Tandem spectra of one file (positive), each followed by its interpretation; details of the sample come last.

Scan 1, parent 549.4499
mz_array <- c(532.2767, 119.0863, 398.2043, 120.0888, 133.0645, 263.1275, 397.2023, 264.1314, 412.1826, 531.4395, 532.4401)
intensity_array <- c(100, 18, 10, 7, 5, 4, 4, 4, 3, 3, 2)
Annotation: Tentative composition C34H61O5+. This ion alone may not settle the call. Much of the strong signal is not assigned to this ion. RT 174 s.

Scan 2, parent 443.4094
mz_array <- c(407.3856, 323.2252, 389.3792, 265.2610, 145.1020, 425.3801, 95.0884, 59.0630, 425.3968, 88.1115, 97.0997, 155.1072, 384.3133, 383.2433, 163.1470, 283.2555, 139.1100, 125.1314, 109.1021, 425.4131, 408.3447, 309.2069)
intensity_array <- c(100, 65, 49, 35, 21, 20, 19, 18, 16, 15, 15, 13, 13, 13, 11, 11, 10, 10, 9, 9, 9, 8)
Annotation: Tentative composition C27H55O4+. RT 178 s.

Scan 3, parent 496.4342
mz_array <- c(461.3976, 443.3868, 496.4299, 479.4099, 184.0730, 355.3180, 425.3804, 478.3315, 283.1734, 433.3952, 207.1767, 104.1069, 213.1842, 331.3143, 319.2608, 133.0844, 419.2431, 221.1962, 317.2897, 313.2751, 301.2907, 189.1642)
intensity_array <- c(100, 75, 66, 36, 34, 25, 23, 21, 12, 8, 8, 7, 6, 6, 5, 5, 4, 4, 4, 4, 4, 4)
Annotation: Candidate ion formulas, none certain: C30H58NO4+ (56% of fragment height). Under C30H58NO4+: fragments: 479.4099 C30H55O4+, 461.3976 C30H53O3+, 443.3868 C30H51O2+, 425.3804 C30H49O+, 213.1842 C13H25O2+. Neutral losses: NH3 to 479.4099, H2O + NH3 to 461.3976. RT 179 s.

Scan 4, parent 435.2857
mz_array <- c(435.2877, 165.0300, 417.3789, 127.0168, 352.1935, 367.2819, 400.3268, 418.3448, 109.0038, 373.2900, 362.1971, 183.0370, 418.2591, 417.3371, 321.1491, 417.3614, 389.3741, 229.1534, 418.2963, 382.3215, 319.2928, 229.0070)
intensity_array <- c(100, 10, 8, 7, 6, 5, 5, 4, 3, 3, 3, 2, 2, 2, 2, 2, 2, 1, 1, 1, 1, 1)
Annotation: Tentative composition C22H44O6P+. This ion alone may not settle the call. RT 192 s.

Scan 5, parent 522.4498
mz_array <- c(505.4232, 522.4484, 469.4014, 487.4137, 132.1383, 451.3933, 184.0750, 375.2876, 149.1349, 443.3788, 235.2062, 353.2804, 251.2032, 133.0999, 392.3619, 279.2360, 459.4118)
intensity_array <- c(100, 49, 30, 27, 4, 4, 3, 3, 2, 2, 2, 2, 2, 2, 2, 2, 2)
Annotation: Neutral losses: NH3 to 505.4232, H2O + NH3 to 487.4137. RT 200 s.

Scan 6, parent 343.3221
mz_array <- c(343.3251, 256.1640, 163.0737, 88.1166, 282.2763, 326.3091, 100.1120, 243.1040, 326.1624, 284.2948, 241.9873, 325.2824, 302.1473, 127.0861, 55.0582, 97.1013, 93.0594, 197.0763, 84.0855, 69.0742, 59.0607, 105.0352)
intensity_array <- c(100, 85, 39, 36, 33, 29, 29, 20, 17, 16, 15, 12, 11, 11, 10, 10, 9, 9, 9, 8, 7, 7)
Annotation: By mass alone: 100.1120 C6H14N+, 97.1013 C7H13+, 59.0607 C2H7N2+. RT 209 s.

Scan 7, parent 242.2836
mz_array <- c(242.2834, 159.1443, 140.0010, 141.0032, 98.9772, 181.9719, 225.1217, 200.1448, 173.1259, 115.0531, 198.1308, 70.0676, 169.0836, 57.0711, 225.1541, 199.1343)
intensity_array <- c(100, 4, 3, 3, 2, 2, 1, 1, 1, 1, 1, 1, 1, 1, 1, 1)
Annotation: Tentative composition C16H36N+. RT 219 s.

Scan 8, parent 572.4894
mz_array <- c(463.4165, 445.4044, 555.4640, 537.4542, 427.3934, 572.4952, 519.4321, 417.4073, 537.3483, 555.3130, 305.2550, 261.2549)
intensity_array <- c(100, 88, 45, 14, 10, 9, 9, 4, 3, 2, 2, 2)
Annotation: Candidate ion formulas, none certain: C33H66NO6+ (69% of fragment height). If right, neutral C33H62O6, [M+NH4]+. Under C33H66NO6+: fragments: 555.4640 C33H63O6+, 537.4542 C33H61O5+, 463.4165 C30H55O3+, 445.4044 C30H53O2+, 427.3934 C30H51O+. Neutral losses: NH3 to 555.4640, H2O + NH3 to 537.4542. RT 221 s.

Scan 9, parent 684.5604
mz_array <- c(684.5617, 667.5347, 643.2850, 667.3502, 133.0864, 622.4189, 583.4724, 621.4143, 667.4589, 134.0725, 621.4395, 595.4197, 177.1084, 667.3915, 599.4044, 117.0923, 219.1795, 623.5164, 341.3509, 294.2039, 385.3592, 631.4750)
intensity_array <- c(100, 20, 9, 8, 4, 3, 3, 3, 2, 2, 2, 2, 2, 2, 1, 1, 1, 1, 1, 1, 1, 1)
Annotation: Neutral losses: NH3 to 667.5347. By mass alone: 133.0864 C6H13O3+. RT 252 s.

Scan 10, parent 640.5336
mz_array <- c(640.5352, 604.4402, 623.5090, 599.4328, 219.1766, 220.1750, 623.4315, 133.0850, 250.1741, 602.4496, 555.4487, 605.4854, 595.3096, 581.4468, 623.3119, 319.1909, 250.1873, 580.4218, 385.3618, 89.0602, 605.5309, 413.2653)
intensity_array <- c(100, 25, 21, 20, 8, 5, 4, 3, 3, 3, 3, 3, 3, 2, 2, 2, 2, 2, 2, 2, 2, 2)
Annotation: Neutral losses: NH3 to 623.5090. By mass alone: 89.0602 C4H9O2+. RT 257 s.

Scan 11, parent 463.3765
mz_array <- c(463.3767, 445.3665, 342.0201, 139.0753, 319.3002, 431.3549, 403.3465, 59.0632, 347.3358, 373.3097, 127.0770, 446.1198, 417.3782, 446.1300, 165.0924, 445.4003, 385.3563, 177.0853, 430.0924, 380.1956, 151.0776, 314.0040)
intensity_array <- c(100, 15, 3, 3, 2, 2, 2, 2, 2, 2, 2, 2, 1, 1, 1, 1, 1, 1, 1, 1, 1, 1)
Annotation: Tentative composition C29H51O4+. RT 259 s.
Fragment ions: 139.0753 C8H11O2+ | 319.3002 C22H39O+ | 373.3097 C25H41O2+ | 445.3665 C29H49O3+ | 463.3767 precursor
Structure candidates for C29H50O4 [M+H]+, most likely first: Alpha-Tocospiro A, CC(=O)C1(O)C(C)=C(C)C(=O)C12CCC(C)(CCCC(C)CCCC(C)CCCC(C)C)O2: 15% | CC(C)CCCC(C)C1CCC2C3CCC4(O)CC(O)C(CC(=O)O)CC4(C)C3CCC12C: 10% | 2-hexyl-3-hydroxy-5-phenylmethoxyhexadecanoic acid, CCCCCCCCCCCC(CC(O)C(CCCCCC)C(=O)O)OCc1ccccc1: 5% | other: 70%

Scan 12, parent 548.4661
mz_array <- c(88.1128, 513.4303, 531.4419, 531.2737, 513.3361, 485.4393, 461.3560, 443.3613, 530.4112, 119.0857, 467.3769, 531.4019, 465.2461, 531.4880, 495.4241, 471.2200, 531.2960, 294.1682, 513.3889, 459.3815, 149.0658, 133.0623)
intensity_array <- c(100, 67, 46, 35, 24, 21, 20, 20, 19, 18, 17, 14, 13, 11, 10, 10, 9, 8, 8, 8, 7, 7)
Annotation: Tentative composition C34H62NO4+. RT 267 s.
Fragment ions: 88.1128 C5H14N+ | 119.0857 C9H11+ | 459.3815 C30H51O3+ | 513.4303 C34H57O3+ | 531.4419 C34H59O4+

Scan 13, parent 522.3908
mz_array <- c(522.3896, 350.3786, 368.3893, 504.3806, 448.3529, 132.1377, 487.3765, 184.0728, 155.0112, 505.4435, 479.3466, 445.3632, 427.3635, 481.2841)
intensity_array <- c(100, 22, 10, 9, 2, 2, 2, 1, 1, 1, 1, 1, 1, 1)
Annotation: Candidate ion formulas, none certain: C29H52N3O5+ (85% of fragment height). Neutral losses: H2O to 504.3806. By mass alone: 132.1377 C7H18NO+. RT 287 s.

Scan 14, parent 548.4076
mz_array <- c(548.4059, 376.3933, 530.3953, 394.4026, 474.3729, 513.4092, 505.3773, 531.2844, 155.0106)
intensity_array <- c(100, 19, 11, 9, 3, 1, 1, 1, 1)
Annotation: Candidate ion formulas, none certain: C29H59NO6P+ (83% of fragment height). If right, neutral C29H58NO6P, [M+H]+. Under C29H59NO6P+: main product ions: 530.3953 C29H57NO5P+, 474.3729 C26H53NO4P+, 394.4026 C26H52NO+, 376.3933 C26H50N+. RT 291 s.

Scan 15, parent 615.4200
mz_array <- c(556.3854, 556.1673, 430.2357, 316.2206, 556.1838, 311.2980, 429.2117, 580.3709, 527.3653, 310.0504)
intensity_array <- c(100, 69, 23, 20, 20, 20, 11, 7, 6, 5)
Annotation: The ion is C35H60NaO7+. This ion alone may not settle the call. RT 300 s.

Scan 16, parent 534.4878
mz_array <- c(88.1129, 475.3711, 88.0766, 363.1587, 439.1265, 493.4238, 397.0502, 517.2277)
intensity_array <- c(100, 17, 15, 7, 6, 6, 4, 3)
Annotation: Candidate ion formulas, none certain: C34H64NO3+ (47% of fragment height). If right, neutral C34H63NO3, [M+H]+. Under C34H64NO3+: assigned ions: 88.1129 C5H14N+, 88.0766 C4H10NO+. RT 328 s.

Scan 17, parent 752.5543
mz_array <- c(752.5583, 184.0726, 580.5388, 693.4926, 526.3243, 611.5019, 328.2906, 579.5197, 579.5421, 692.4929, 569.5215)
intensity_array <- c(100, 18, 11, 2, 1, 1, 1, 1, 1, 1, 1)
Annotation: Tentative composition C43H79NO7P+. RT 373 s.
Fragment ions: 184.0726 C5H15NO4P+ | 752.5583 precursor

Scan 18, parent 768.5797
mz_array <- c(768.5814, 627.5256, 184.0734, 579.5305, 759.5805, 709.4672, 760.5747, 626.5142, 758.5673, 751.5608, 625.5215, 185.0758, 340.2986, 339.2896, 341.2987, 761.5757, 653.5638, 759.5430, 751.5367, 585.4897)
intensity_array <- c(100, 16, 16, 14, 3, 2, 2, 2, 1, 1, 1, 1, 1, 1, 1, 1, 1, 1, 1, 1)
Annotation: Tentative composition C44H81NO7P+. The selected precursor is its M+2 isotope peak. RT 394 s.

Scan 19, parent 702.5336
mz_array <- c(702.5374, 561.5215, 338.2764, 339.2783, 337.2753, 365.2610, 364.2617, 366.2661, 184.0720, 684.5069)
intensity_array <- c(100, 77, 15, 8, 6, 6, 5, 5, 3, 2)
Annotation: The ion is C39H75NO7P+. The selected precursor is its M+2 isotope peak. RT 409 s.

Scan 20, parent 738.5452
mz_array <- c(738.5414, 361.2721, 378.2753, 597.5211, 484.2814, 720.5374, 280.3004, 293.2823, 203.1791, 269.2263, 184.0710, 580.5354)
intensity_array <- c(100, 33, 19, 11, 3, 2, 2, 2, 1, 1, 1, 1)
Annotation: The ion is C42H77NO7P+. RT 418 s.

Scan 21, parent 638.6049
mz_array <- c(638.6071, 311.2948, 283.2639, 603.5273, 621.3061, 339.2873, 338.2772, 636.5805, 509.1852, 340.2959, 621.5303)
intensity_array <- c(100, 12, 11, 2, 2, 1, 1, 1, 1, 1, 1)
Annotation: Tentative composition C40H80NO4+. RT 468 s.
Fragment ions: 283.2639 C18H35O2+ | 311.2948 C20H39O2+ | 638.6071 precursor

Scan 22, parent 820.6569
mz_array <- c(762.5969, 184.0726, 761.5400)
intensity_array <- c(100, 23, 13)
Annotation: Tentative composition C49H91NO6P+. This ion alone may not settle the call. RT 468 s.
Fragment ions: 184.0726 C5H15NO4P+ | 762.5969 C46H83O6P+•

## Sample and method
Species: Homo sapiens
Clinical group: Sudden Infant Death Syndrome
Method: positive mode
Material: postmortem serum
Title: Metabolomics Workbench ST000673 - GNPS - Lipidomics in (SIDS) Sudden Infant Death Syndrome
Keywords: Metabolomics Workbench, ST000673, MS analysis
